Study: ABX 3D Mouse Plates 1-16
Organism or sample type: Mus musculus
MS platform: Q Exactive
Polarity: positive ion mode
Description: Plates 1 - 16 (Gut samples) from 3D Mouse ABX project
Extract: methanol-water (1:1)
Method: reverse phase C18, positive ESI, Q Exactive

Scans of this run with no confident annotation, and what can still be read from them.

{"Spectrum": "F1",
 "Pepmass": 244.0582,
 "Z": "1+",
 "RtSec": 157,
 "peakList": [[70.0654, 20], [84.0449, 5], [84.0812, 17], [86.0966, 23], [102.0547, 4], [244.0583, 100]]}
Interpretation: Ion formula probably C11H11NNaO4+. This ion alone may not settle the call.

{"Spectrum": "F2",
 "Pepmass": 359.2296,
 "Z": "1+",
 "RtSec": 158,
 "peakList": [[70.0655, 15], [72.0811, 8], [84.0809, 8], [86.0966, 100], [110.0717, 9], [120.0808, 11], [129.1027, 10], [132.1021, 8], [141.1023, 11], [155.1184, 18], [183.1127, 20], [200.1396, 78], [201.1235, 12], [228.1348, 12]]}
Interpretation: Tentatively Asn-Leu-Ile, CCC(C)C(NC(=O)C(CC(C)C)NC(=O)C(N)CC(N)=O)C(=O)O or a related isomer (C16H30N4O5, [M+H]+). Confidence 0.52.
Peak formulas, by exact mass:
- 228.1348 C10H18N3O3+
- 201.1235 C9H17N2O3+
- 200.1396 C9H18N3O2+
- 183.1127 C9H15N2O2+
- 155.1184 C8H15N2O+
- 141.1023 C7H13N2O+
- 132.1021 C6H14NO2+
- 129.1027 C6H13N2O+
- 120.0808 C8H10N+
- 110.0717 C5H8N3+
- 86.0966 C5H12N+
- 84.0809 C5H10N+
- 72.0811 C4H10N+
- 70.0655 C4H8N+

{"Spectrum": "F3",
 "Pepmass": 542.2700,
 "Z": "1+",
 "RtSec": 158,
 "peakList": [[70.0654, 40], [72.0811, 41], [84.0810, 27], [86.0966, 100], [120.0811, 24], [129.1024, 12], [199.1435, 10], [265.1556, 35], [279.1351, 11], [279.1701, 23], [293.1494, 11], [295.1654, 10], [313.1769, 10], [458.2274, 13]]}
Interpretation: Likely formula C25H39N3O10 ([M+H]+, ion C25H40N3O10+). Likely class: Carboxylic acids and derivatives. Confidence 0.88.
Peak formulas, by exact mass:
- 458.2274 C21H34N2O9+•
- 313.1769 C15H25N2O5+
- 295.1654 C15H23N2O4+
- 293.1494 C15H21N2O4+
- 279.1701 C15H23N2O3+
- 279.1351 C14H19N2O4+
- 265.1556 C14H21N2O3+
- 199.1435 C10H19N2O2+
- 129.1024 C6H13N2O+
- 120.0811 C8H10N+
- 86.0966 C5H12N+
- 84.0810 C5H10N+
- 72.0811 C4H10N+
- 70.0654 C4H8N+
Possible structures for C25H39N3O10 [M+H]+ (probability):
- 17% CCC(C)C(NC(=O)C(NCC(=O)C(O)C(O)C(O)CO)C(C)O)C(=O)NC(Cc1ccccc1)C(=O)O (in silico)
- 83% not listed

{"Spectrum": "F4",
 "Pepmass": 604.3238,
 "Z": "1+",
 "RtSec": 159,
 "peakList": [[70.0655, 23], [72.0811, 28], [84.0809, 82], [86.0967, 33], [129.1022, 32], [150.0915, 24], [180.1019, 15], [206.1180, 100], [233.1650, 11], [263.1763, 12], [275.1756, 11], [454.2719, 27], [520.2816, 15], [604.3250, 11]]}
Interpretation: Ion formula probably C31H46N3O9+. Confidence 0.59.
Peak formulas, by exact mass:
- 604.3250 C31H46N3O9+ (precursor)
- 520.2816 C30H38N3O5+ (CH8O4 lost)
- 454.2719 C26H36N3O4+
- 275.1756 C16H23N2O2+
- 263.1763 C15H23N2O2+
- 233.1650 C14H21N2O+
- 206.1180 C12H16NO2+
- 180.1019 C10H14NO2+
- 150.0915 C9H12NO+
- 129.1022 C6H13N2O+
- 86.0967 C5H12N+
- 84.0809 C5H10N+
- 72.0811 C4H10N+
- 70.0655 C4H8N+
Possible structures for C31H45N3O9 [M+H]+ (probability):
- 14% O=C(CCc1ccc(O)cc1)NCCCN(CCCCNCC(=O)C(O)C(O)C(O)CO)C(=O)CCc1ccc(O)cc1 (in silico)
- 86% not listed

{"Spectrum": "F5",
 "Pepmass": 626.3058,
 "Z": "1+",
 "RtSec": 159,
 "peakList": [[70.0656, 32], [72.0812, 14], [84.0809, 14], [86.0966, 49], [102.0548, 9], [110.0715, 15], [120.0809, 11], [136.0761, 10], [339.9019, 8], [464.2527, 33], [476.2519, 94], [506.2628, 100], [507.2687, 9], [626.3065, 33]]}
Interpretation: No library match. No formula scored well. Mass differences fit C6H10O5 to 464.2527. By mass alone: 136.0761 C8H10NO+, 120.0809 C8H10N+, 110.0715 C5H8N3+, 102.0548 C4H8NO2+, 86.0966 C5H12N+, 84.0809 C5H10N+, 72.0812 C4H10N+, 70.0656 C4H8N+. Commonly read as 110.0715 (histidine immonium), 86.0966 (leucine or isoleucine immonium), 70.0656 (proline immonium), though other structures fit.

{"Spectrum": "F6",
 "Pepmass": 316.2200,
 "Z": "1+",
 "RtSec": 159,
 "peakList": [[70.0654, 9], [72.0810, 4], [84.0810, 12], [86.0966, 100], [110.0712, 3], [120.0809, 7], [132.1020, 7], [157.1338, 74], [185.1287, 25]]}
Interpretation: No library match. No formula scored well. By mass alone: 132.1020 C6H14NO2+, 86.0966 C5H12N+, 84.0810 C5H10N+, 70.0654 C4H8N+. Commonly read as 86.0966 (leucine or isoleucine immonium), though other structures fit.

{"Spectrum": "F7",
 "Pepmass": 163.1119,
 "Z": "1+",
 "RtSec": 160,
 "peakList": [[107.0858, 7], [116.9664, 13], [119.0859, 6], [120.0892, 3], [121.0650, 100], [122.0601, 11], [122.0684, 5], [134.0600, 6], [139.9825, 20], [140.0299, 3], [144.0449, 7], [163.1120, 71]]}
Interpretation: Likely formula C11H14O ([M+H]+, ion C11H15O+). Confidence 0.85.
Peak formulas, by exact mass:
- 163.1120 C11H15O+ (precursor)
- 121.0650 C8H9O+ (C3H6 lost)
- 119.0859 C9H11+ (C2H4O lost)
- 107.0858 C8H11+ (C3H4O lost)
Possible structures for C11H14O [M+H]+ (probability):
- 44% 4'-Isopropylacetophenone, CC(=O)c1ccc(C(C)C)cc1
- 56% not listed

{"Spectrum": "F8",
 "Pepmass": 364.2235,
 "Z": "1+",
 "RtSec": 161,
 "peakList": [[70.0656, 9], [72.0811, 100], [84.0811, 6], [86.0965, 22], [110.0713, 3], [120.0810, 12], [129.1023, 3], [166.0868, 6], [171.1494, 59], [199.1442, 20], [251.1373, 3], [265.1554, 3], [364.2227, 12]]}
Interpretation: Likely Val-Val-Phe, CC(C)C(N)C(=O)NC(C(=O)NC(Cc1ccccc1)C(=O)O)C(C)C or a close isomer (C19H29N3O4, [M+H]+). Confidence 0.75.
Peak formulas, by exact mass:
- 364.2227 C19H30N3O4+ (precursor)
- 199.1442 C10H19N2O2+
- 171.1494 C9H19N2O+
- 166.0868 C9H12NO2+
- 120.0810 C8H10N+
- 86.0965 C5H12N+
- 84.0811 C5H10N+
- 72.0811 C4H10N+
- 70.0656 C4H8N+
Possible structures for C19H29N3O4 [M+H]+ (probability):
- 75% Val-Val-Phe, CC(C)C(N)C(=O)NC(C(=O)NC(Cc1ccccc1)C(=O)O)C(C)C
- 25% not listed

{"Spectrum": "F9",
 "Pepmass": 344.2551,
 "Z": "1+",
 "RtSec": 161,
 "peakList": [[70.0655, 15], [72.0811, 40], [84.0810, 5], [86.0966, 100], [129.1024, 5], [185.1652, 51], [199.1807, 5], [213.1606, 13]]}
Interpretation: Tentatively Val-Leu-Ile, CCC(C)C(NC(=O)C(CC(C)C)NC(=O)C(N)C(C)C)C(=O)O or a related isomer (C17H33N3O4, [M+H]+). Likely class: Polypeptides. Confidence 0.52.
Peak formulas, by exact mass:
- 213.1606 C11H21N2O2+
- 199.1807 C11H23N2O+
- 185.1652 C10H21N2O+
- 129.1024 C6H13N2O+
- 86.0966 C5H12N+
- 84.0810 C5H10N+
- 72.0811 C4H10N+
- 70.0655 C4H8N+
Possible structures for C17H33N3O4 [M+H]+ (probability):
- 6% Val-Ile-Ile, CCC(C)C(NC(=O)C(NC(=O)C(N)C(C)C)C(C)CC)C(=O)O
- 4% Val-Ile-Leu, CCC(C)C(NC(=O)C(N)C(C)C)C(=O)NC(CC(C)C)C(=O)O
- 3% Val-Leu-Ile, CCC(C)C(NC(=O)C(CC(C)C)NC(=O)C(N)C(C)C)C(=O)O
- 87% not listed

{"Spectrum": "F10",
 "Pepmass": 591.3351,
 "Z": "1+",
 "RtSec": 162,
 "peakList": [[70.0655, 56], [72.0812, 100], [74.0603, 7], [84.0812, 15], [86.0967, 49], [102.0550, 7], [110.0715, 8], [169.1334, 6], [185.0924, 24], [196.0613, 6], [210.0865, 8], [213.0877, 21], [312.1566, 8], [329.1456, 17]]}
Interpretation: Ion formula probably C25H47N6O10+. This ion alone may not settle the call. Confidence 0.59.
Peak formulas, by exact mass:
- 312.1566 C14H22N3O5+
- 213.0877 C9H13N2O4+
- 185.0924 C8H13N2O3+
- 169.1334 C9H17N2O+
- 110.0715 C5H8N3+
- 102.0550 C4H8NO2+
- 86.0967 C5H12N+
- 84.0812 C5H10N+
- 74.0603 C3H8NO+
- 72.0812 C4H10N+
- 70.0655 C4H8N+

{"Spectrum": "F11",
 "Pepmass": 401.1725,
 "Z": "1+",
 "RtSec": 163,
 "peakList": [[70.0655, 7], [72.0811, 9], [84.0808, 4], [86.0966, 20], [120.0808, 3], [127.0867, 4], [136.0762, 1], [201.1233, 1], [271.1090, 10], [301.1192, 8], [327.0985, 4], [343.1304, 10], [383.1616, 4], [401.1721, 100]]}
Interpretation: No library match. Tentative formulas, best first: C21H25N2O6+ (score 0.24, explains 92%). Mass differences fit H2O to 383.1616. By mass alone: 136.0762 C8H10NO+, 127.0867 C6H11N2O+, 120.0808 C8H10N+, 86.0966 C5H12N+, 84.0808 C5H10N+, 72.0811 C4H10N+, 70.0655 C4H8N+. Commonly read as 86.0966 (leucine or isoleucine immonium), 84.0808 (lysine or pipecolate immonium), 70.0655 (proline immonium), though other structures fit.

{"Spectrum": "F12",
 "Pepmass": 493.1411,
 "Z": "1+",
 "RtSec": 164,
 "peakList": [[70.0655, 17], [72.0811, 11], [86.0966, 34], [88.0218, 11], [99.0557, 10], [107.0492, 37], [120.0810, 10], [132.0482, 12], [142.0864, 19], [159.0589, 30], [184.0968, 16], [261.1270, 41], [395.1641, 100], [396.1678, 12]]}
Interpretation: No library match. No formula scored well. Mass differences fit H3PO4 to 395.1641. By mass alone: 142.0864 C7H12NO2+, 120.0810 C8H10N+, 107.0492 C7H7O+, 99.0557 C4H7N2O+, 86.0966 C5H12N+, 72.0811 C4H10N+, 70.0655 C4H8N+. Commonly read as 86.0966 (leucine or isoleucine immonium), 70.0655 (proline immonium), though other structures fit.

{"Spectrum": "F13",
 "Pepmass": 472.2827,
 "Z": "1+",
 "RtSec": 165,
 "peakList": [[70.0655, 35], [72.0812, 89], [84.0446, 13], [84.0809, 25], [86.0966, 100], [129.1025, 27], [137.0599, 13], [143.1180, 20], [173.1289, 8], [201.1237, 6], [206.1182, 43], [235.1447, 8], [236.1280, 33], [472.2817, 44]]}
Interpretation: Likely formula C26H37N3O5 ([M+H]+, ion C26H38N3O5+). This scan alone may not settle the call. Confidence 0.75.
Peak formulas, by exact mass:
- 472.2817 C26H38N3O5+ (precursor)
- 236.1280 C13H18NO3+
- 235.1447 C13H19N2O2+
- 206.1182 C12H16NO2+
- 201.1237 C9H17N2O3+
- 173.1289 C8H17N2O2+
- 143.1180 C7H15N2O+
- 137.0599 C8H9O2+
- 129.1025 C6H13N2O+
- 86.0966 C5H12N+
- 84.0809 C5H10N+
- 84.0446 C4H6NO+
- 72.0812 C4H10N+
- 70.0655 C4H8N+
Possible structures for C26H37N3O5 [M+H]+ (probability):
- 9% COc1cc(CCC(=O)NCCCN(CCCCN)C(=O)CCc2ccc(O)cc2)ccc1O (in silico)
- 4% COc1cc(CCC(=O)N(CCCCN)CCCNC(=O)CCc2ccc(O)cc2)ccc1O (in silico)
- 87% not listed

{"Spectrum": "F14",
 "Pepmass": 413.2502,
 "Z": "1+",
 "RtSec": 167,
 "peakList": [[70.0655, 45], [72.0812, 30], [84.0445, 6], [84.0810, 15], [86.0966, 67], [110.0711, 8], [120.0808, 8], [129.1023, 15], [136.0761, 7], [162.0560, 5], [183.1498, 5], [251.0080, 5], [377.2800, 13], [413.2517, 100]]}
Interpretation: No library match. No formula scored well. By mass alone: 136.0761 C8H10NO+, 129.1023 C6H13N2O+, 120.0808 C8H10N+, 110.0711 C5H8N3+, 86.0966 C5H12N+, 84.0810 C5H10N+, 84.0445 C4H6NO+, 72.0812 C4H10N+, 70.0655 C4H8N+. Commonly read as 86.0966 (leucine or isoleucine immonium), 84.0810 (lysine or pipecolate immonium), 70.0655 (proline immonium), though other structures fit.

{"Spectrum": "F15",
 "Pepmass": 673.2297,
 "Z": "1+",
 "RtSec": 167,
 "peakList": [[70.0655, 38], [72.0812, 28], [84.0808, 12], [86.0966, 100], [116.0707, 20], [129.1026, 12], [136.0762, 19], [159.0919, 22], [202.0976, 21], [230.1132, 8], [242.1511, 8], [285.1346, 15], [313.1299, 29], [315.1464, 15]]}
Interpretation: Likely formula C30H36N6O10S ([M+H]+, ion C30H37N6O10S+). Confidence 0.76.
Peak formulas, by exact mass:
- 242.1511 C11H20N3O3+
- 230.1132 C9H16N3O4+
- 202.0976 C11H12N3O+
- 159.0919 C10H11N2+
- 136.0762 C8H10NO+
- 129.1026 C6H13N2O+
- 116.0707 C5H10NO2+
- 86.0966 C5H12N+
- 84.0808 C5H10N+
- 72.0812 C4H10N+
- 70.0655 C4H8N+

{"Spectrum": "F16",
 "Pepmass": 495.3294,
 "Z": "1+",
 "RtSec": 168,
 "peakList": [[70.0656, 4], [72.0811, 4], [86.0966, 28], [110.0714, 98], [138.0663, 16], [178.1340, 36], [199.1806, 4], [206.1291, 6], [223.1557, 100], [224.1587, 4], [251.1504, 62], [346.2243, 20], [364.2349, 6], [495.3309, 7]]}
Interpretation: Likely formula C24H42N6O5 ([M+H]+, ion C24H43N6O5+). Confidence 0.86.
Peak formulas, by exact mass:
- 495.3309 C24H43N6O5+ (precursor)
- 364.2349 C18H30N5O3+
- 346.2243 C18H28N5O2+
- 251.1504 C12H19N4O2+
- 223.1557 C11H19N4O+
- 206.1291 C11H16N3O+
- 199.1806 C11H23N2O+
- 178.1340 C10H16N3+
- 138.0663 C6H8N3O+
- 110.0714 C5H8N3+
- 86.0966 C5H12N+

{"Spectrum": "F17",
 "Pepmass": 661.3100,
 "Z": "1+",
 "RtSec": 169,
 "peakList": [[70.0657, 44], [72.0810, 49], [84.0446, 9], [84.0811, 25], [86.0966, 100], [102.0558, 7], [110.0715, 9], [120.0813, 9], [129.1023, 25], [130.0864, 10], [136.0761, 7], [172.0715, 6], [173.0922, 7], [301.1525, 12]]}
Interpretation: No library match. No formula scored well. By mass alone: 173.0922 C7H13N2O3+, 172.0715 C6H10N3O3+, 136.0761 C8H10NO+, 130.0864 C6H12NO2+, 129.1023 C6H13N2O+, 120.0813 C8H10N+, 110.0715 C5H8N3+, 102.0558 C4H8NO2+, 86.0966 C5H12N+, 84.0811 C5H10N+, 84.0446 C4H6NO+, 72.0810 C4H10N+, 70.0657 C4H8N+. Commonly read as 86.0966 (leucine or isoleucine immonium), 84.0811 (lysine or pipecolate immonium), 70.0657 (proline immonium), though other structures fit.

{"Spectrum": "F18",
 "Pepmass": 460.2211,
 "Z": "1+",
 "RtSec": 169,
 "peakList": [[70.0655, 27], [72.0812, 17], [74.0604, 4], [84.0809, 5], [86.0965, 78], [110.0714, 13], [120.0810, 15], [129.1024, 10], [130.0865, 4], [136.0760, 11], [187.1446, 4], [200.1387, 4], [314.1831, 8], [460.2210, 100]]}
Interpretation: Ion formula probably C22H30N5O6+. This ion alone may not settle the call. Confidence 0.59.
Peak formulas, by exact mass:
- 460.2210 C22H30N5O6+ (precursor)
- 314.1831 C13H24N5O4+
- 187.1446 C9H19N2O2+
- 136.0760 C8H10NO+
- 130.0865 C6H12NO2+
- 129.1024 C6H13N2O+
- 120.0810 C8H10N+
- 110.0714 C5H8N3+
- 86.0965 C5H12N+
- 84.0809 C5H10N+
- 74.0604 C3H8NO+
- 72.0812 C4H10N+
- 70.0655 C4H8N+

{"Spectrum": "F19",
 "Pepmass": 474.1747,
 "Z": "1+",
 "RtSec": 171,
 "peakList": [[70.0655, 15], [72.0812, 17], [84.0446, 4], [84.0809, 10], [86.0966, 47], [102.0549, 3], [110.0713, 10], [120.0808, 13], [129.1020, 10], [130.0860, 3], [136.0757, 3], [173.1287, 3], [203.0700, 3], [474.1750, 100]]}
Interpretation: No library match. No formula scored well. By mass alone: 173.1287 C8H17N2O2+, 136.0757 C8H10NO+, 120.0808 C8H10N+, 110.0713 C5H8N3+, 102.0549 C4H8NO2+, 86.0966 C5H12N+, 84.0809 C5H10N+, 84.0446 C4H6NO+, 72.0812 C4H10N+, 70.0655 C4H8N+. Commonly read as 120.0808 (phenylalanine immonium), 110.0713 (histidine immonium), 86.0966 (leucine or isoleucine immonium), though other structures fit.

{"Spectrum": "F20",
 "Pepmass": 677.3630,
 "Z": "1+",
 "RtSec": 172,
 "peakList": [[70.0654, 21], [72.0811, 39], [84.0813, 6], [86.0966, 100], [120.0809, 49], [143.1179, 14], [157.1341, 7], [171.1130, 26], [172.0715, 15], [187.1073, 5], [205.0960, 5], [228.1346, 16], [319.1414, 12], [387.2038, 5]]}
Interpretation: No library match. No formula scored well. By mass alone: 172.0715 C6H10N3O3+, 171.1130 C8H15N2O2+, 157.1341 C8H17N2O+, 143.1179 C7H15N2O+, 120.0809 C8H10N+, 86.0966 C5H12N+, 84.0813 C5H10N+, 72.0811 C4H10N+, 70.0654 C4H8N+. Commonly read as 120.0809 (phenylalanine immonium), 86.0966 (leucine or isoleucine immonium), 70.0654 (proline immonium), though other structures fit.

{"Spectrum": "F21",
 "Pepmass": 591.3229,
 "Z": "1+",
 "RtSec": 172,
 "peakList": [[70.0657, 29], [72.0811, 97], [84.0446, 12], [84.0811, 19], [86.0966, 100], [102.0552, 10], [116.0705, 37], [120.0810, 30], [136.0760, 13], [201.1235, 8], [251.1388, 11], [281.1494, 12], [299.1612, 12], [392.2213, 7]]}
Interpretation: Likely formula C26H46N4O11 ([M+H]+, ion C26H47N4O11+). This scan alone may not settle the call. Confidence 0.71.
Peak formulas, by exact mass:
- 299.1612 C14H23N2O5+
- 281.1494 C14H21N2O4+
- 251.1388 C13H19N2O3+
- 201.1235 C9H17N2O3+
- 136.0760 C8H10NO+
- 120.0810 C8H10N+
- 116.0705 C5H10NO2+
- 102.0552 C4H8NO2+
- 86.0966 C5H12N+
- 84.0811 C5H10N+
- 84.0446 C4H6NO+
- 72.0811 C4H10N+
- 70.0657 C4H8N+

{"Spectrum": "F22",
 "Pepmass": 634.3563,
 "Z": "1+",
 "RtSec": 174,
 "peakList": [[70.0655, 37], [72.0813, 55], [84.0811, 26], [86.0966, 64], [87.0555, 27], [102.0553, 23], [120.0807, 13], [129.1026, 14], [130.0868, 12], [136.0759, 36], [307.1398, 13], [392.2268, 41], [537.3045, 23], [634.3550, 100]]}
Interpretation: Ion formula probably C28H49N7NaO8+. This ion alone may not settle the call. Confidence 0.69.
Peak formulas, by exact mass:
- 634.3550 C28H49N7NaO8+ (precursor)
- 537.3045 C25H41N6O7+ (C3H8NNaO lost)
- 136.0759 C8H10NO+
- 130.0868 C6H12NO2+
- 129.1026 C6H13N2O+
- 120.0807 C8H10N+
- 102.0553 C4H8NO2+
- 87.0555 C3H7N2O+
- 86.0966 C5H12N+
- 84.0811 C5H10N+
- 72.0813 C4H10N+
- 70.0655 C4H8N+

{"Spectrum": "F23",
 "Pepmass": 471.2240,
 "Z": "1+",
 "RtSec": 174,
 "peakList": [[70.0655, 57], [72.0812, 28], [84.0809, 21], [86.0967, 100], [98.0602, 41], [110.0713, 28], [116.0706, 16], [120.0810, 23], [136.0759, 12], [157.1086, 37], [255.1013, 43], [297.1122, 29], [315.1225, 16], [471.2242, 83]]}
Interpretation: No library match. Tentative formulas, best first: C24H31N4O6+ (score 0.30, explains 100%). By mass alone: 157.1086 C6H13N4O+, 136.0759 C8H10NO+, 120.0810 C8H10N+, 116.0706 C5H10NO2+, 110.0713 C5H8N3+, 98.0602 C5H8NO+, 86.0967 C5H12N+, 84.0809 C5H10N+, 72.0812 C4H10N+, 70.0655 C4H8N+. Commonly read as 120.0810 (phenylalanine immonium), 110.0713 (histidine immonium), 86.0967 (leucine or isoleucine immonium), though other structures fit.

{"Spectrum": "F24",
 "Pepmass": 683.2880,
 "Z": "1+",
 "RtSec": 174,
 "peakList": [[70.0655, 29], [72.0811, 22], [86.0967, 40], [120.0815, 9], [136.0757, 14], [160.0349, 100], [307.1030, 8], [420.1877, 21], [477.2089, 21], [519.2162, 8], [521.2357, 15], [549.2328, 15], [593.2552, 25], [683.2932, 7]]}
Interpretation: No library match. No formula scored well. Mass differences fit C6H10O5 to 521.2357. By mass alone: 136.0757 C8H10NO+, 120.0815 C8H10N+, 86.0967 C5H12N+, 72.0811 C4H10N+, 70.0655 C4H8N+. Commonly read as 86.0967 (leucine or isoleucine immonium), 70.0655 (proline immonium), though other structures fit.

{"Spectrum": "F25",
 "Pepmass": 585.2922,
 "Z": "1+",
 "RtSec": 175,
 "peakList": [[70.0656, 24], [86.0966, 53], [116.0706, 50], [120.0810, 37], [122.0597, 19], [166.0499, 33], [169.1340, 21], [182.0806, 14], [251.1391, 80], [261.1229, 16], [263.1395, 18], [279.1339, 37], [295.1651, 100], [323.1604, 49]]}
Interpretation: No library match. Tentative formulas, best first: C30H41N4O8+ (score 0.08, explains 100%). By mass alone: 169.1340 C9H17N2O+, 120.0810 C8H10N+, 116.0706 C5H10NO2+, 86.0966 C5H12N+, 70.0656 C4H8N+. Commonly read as 120.0810 (phenylalanine immonium), 86.0966 (leucine or isoleucine immonium), 70.0656 (proline immonium), though other structures fit.

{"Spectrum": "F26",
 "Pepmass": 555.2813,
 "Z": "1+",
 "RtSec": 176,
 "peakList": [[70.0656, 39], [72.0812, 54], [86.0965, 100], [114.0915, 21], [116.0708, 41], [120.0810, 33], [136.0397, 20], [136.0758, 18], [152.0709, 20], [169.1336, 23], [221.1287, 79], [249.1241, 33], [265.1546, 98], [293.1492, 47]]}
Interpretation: Likely formula C29H38N4O7 ([M+H]+, ion C29H39N4O7+). Confidence 0.88.
Peak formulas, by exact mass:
- 293.1492 C15H21N2O4+
- 265.1546 C14H21N2O3+
- 249.1241 C13H17N2O3+
- 221.1287 C12H17N2O2+
- 169.1336 C9H17N2O+
- 152.0709 C8H10NO2+
- 136.0758 C8H10NO+
- 136.0397 C7H6NO2+
- 120.0810 C8H10N+
- 116.0708 C5H10NO2+
- 114.0915 C6H12NO+
- 86.0965 C5H12N+
- 72.0812 C4H10N+
- 70.0656 C4H8N+

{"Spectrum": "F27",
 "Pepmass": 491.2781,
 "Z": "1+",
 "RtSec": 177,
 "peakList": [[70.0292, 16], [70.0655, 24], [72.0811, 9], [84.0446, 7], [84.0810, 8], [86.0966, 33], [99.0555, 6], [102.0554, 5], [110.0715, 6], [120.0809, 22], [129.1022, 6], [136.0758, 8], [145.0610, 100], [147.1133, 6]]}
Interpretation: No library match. No formula scored well. By mass alone: 147.1133 C6H15N2O2+, 145.0610 C5H9N2O3+, 136.0758 C8H10NO+, 129.1022 C6H13N2O+, 120.0809 C8H10N+, 110.0715 C5H8N3+, 102.0554 C4H8NO2+, 99.0555 C4H7N2O+, 86.0966 C5H12N+, 84.0810 C5H10N+, 84.0446 C4H6NO+, 72.0811 C4H10N+, 70.0655 C4H8N+, 70.0292 C3H4NO+. Commonly read as 120.0809 (phenylalanine immonium), 86.0966 (leucine or isoleucine immonium), 70.0655 (proline immonium), though other structures fit.

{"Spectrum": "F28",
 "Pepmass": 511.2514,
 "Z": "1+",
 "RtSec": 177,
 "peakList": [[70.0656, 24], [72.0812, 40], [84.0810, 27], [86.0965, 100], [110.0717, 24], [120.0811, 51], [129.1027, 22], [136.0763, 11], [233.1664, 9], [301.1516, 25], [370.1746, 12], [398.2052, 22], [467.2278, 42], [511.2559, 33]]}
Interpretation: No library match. No formula scored well. By mass alone: 136.0763 C8H10NO+, 129.1027 C6H13N2O+, 120.0811 C8H10N+, 110.0717 C5H8N3+, 86.0965 C5H12N+, 84.0810 C5H10N+, 72.0812 C4H10N+, 70.0656 C4H8N+. Commonly read as 120.0811 (phenylalanine immonium), 110.0717 (histidine immonium), 84.0810 (lysine or pipecolate immonium), though other structures fit.

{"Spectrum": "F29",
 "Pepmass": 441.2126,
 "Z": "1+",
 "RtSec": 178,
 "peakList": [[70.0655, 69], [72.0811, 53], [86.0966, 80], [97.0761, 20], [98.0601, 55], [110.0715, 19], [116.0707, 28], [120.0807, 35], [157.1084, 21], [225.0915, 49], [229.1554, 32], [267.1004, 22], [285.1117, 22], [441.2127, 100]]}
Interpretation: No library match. No formula scored well. By mass alone: 157.1084 C6H13N4O+, 120.0807 C8H10N+, 116.0707 C5H10NO2+, 110.0715 C5H8N3+, 98.0601 C5H8NO+, 97.0761 C5H9N2+, 86.0966 C5H12N+, 72.0811 C4H10N+, 70.0655 C4H8N+. Commonly read as 120.0807 (phenylalanine immonium), 110.0715 (histidine immonium), 86.0966 (leucine or isoleucine immonium), though other structures fit.
